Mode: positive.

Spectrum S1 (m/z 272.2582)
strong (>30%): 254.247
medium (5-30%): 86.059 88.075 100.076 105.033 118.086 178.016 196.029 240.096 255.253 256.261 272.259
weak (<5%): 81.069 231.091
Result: Ion formula probably C16H34NO2+. This scan alone may not settle the call. Confidence 0.88. RT 5.4 min.
Peak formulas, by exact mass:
  272.259 = C16H34NO2+ (precursor)
  254.247 = C16H32NO+ loss of H2O
  118.086 = C5H12NO2+ loss of C11H22
  100.076 = C5H10NO+ loss of C11H24O
  88.075 = C4H10NO+ loss of C12H24O
  86.059 = C4H8NO+ loss of C12H26O
  81.069 = C6H9+ loss of C10H25NO2

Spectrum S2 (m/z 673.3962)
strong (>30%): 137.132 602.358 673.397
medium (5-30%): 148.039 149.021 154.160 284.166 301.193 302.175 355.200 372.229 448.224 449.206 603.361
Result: Ion formula probably C39H53N4O6+. Confidence 0.64. RT 5.6 min.
Peak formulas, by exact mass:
  673.397 = C39H53N4O6+ (precursor)
  602.358 = C36H48N3O5+ loss of C3H5NO
  449.206 = C26H29N2O5+
  448.224 = C28H32O5+•
  372.229 = C21H30N3O3+
  355.200 = C18H29NO6+•
  302.175 = C18H24NO3+
  154.160 = C10H20N+
  148.039 = C8H6NO2+
  137.132 = C10H17+

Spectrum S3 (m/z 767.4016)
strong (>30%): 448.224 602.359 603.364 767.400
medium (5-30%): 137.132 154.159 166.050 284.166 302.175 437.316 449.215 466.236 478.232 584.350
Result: C44H55N4O8+; most likely C44H54N4O8 as [M+H]+. No structure assigned. Confidence 0.80. RT 5.6 min.
Peak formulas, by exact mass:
  767.400 = C44H55N4O8+ (precursor)
  602.359 = C36H48N3O5+ loss of C8H7NO3
  478.232 = C27H32N3O5+
  437.316 = C28H41N2O2+
  302.175 = C18H24NO3+
  166.050 = C8H8NO3+
  154.159 = C10H20N+
  137.132 = C10H17+

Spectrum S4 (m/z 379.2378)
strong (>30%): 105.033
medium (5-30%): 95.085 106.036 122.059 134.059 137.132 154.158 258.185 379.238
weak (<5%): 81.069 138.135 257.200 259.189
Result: [M+H]+ of C24H30N2O2; best candidate, uncertain: N-[(5-benzamido-1,3,3-trimethylcyclohexyl)methyl]benzamide, CC1(C)CC(NC(=O)c2ccccc2)CC(C)(CNC(=O)c2ccccc2)C1. Confidence 0.65. RT 5.7 min.
Ranked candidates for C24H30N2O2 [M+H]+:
  0.65 N-[(5-benzamido-1,3,3-trimethylcyclohexyl)methyl]benzamide, CC1(C)CC(NC(=O)c2ccccc2)CC(C)(CNC(=O)c2ccccc2)C1
  0.04 N-[4-(2-benzamidopropan-2-yl)-1-methylcyclohexyl]benzamide, CC1(NC(=O)c2ccccc2)CCC(C(C)(C)NC(=O)c2ccccc2)CC1
  0.31 something else
Peak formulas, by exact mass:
  379.238 = C24H31N2O2+ (precursor)
  258.185 = C17H24NO+ loss of C7H7NO
  154.158 = C10H20N+
  137.132 = C10H17+
  134.059 = C8H8NO+
  122.059 = C7H8NO+
  105.033 = C7H5O+
  95.085 = C7H11+

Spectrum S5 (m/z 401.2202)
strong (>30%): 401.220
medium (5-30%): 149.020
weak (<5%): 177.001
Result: The ion is C24H30N2NaO2+. Another ion of the same compound would help confirm this. RT 5.7 min.

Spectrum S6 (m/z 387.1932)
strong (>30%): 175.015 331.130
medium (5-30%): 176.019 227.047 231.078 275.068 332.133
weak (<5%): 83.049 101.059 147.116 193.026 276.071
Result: Ion formula probably C19H32O6P+. Confidence 0.66. RT 5.7 min.
Ranked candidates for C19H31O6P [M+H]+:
  0.18 CC(C)(C)c1ccc(OP2(=O)OCC(CO)(CO)CO2)c(C(C)(C)C)c1 (in silico)
  0.82 something else
Peak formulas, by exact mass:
  331.130 = C15H24O6P+ loss of C4H8
  275.068 = C11H16O6P+ loss of C8H16
  231.078 = C10H16O4P+ loss of C9H16O2
  227.047 = C10H12O4P+ loss of C9H20O2
  175.015 = C6H8O4P+

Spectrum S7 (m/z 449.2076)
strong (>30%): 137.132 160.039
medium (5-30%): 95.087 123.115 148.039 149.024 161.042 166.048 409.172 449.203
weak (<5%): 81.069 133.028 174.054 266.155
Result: Ion formula probably C26H29N2O5+. This scan alone may not settle the call. Confidence 0.81. RT 5.8 min.
Peak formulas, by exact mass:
  449.203 = C26H29N2O5+ (precursor)
  160.039 = C9H6NO2+
  149.024 = C8H5O3+
  148.039 = C8H6NO2+
  137.132 = C10H17+
  133.028 = C8H5O2+
  81.069 = C6H9+

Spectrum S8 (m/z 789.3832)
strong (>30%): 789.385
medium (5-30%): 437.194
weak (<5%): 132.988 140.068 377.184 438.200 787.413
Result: C44H54N4NaO8+; most likely C44H54N4O8 as [M+Na]+. No structure assigned. Another ion of the same compound would help confirm this. Confidence 0.73. RT 5.8 min.
Peak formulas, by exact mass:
  789.385 = C44H54N4NaO8+ (precursor)
  140.068 = C5H11NNaO2+
  132.988 = C2HN2O5+

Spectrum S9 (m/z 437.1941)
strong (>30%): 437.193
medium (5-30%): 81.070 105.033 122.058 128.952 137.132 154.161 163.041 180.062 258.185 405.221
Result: Ion formula probably C24H30NaO6+. Confidence 0.57. RT 5.8 min.
Ranked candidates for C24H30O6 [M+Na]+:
  0.10 Dimethyldibenzylidene sorbitol, Cc1ccc(C2OC3COC(c4ccc(C)c(C)c4)OC3C(C(O)CO)O2)cc1C
  0.90 something else
Peak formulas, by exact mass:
  437.193 = C24H30NaO6+ (precursor)
  137.132 = C10H17+
  105.033 = C7H5O+
  81.070 = C6H9+

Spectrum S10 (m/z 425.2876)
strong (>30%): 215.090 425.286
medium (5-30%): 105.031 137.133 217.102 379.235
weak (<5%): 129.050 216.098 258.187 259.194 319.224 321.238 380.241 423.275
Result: C22H42NaO6+; most likely C22H42O6 as [M+Na]+. No structure assigned. This scan alone may not settle the call. Confidence 0.70. RT 5.9 min.
Peak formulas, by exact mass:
  425.286 = C22H42NaO6+ (precursor)
  319.224 = C18H32NaO3+ loss of C4H10O3
  215.090 = C8H16NaO5+
  137.133 = C10H17+
  105.031 = C5H6NaO+

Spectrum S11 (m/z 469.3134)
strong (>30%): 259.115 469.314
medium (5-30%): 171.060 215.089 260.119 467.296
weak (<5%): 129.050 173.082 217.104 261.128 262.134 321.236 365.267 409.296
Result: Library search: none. No formula scored well. RT 5.9 min.

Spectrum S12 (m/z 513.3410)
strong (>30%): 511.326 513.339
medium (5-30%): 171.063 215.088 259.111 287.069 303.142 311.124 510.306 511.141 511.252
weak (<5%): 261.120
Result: Ion formula probably C26H50NaO8+. This scan alone may not settle the call. RT 6.0 min.

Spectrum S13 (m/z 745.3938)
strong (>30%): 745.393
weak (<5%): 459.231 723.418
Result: Ion formula probably C43H54N4NaO6+. Another ion of the same compound would help confirm this. RT 6.0 min.

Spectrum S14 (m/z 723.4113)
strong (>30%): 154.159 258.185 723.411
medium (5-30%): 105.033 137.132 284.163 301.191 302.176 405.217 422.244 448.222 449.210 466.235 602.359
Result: C43H55N4O6+; most likely C43H54N4O6 as [M+H]+. No structure assigned. Confidence 0.80. RT 6.0 min.
Peak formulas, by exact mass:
  723.411 = C43H55N4O6+ (precursor)
  602.359 = C36H48N3O5+ loss of C7H7NO
  449.210 = C31H29O3+
  448.222 = C26H30N3O4+
  422.244 = C25H32N3O3+
  405.217 = C25H29N2O3+
  302.176 = C18H24NO3+
  301.191 = C18H25N2O2+
  284.163 = C16H20N4O+•
  258.185 = C17H24NO+
  154.159 = C10H20N+
  137.132 = C10H17+
  105.033 = C7H5O+

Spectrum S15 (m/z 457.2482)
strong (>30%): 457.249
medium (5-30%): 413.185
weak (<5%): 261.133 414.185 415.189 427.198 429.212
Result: The ion is C29H33N2O3+. This scan alone may not settle the call. Confidence 0.95. RT 6.1 min.
Peak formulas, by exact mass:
  457.249 = C29H33N2O3+ (precursor)
  413.185 = C26H25N2O3+ loss of C3H8

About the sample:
Source given for the study: Marine Sediment
Mass spectrometer: impact
Method: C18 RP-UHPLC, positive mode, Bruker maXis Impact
Extract: 50% methanol
Material: marine reef sediment
Study: SEED Sediment Samples Dec 2018
